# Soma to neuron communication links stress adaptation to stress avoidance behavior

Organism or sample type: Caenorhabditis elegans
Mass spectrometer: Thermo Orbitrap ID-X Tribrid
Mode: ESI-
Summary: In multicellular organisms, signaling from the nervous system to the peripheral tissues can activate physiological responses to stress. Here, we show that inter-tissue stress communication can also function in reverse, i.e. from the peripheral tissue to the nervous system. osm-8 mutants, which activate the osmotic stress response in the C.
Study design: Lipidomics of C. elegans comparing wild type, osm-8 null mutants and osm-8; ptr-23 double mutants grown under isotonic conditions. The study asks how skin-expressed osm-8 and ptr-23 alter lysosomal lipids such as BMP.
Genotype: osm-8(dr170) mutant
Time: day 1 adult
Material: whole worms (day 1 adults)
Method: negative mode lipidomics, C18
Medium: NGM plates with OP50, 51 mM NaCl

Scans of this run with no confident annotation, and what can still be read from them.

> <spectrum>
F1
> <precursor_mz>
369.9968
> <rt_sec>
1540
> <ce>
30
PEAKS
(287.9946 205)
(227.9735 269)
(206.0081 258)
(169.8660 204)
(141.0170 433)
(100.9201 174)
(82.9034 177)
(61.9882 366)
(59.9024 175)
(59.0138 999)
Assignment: Reads as magnesium adduct ion (MgC16H9NO6Cl-). Estimated probability 0.51. The spectrum may be mixed.

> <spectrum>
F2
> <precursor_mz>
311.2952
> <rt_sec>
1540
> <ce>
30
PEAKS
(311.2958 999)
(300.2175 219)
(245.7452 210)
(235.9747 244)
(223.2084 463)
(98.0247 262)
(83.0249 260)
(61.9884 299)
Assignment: Ion formula C20H39O2-; adduct and structure open. A better scan would help confirm this. The spectrum may be mixed.

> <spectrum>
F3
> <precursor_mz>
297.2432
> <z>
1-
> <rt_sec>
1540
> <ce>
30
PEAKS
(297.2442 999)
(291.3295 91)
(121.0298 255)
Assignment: Ion formula C18H33O3-; adduct and structure open. A better scan would help confirm this. The spectrum may be mixed.

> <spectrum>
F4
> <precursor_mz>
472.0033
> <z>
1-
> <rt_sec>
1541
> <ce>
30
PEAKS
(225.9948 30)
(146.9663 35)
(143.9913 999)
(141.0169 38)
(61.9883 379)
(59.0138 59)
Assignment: Reads as salt cluster ion (C10H15NO13Na5-). Estimated probability 0.53.

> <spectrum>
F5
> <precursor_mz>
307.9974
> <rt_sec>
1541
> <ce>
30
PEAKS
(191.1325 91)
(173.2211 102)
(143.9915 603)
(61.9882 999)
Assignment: Reads as salt cluster ion (C6H9NO9Na3-). Estimated probability 0.96.

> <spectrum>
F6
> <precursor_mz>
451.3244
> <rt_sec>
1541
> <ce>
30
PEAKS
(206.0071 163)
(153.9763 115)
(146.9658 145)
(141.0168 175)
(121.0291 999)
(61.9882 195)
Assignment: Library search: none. Ranked ion formulas (unconfirmed): C27H47O3S-, score 0.15. The spectrum may be mixed.

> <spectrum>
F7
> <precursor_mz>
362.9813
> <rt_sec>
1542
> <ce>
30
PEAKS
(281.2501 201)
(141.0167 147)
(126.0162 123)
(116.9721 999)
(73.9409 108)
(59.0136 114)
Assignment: Reads as salt cluster ion (C8H12O8ClNa4-). Estimated probability 0.97.

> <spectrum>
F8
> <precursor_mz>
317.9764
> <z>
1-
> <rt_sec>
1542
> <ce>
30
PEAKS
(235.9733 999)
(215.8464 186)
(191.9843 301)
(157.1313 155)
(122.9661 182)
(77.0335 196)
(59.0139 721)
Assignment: Reads as salt cluster ion (C6H11NO8PNaK-). A better scan would help confirm this. Estimated probability 0.93.
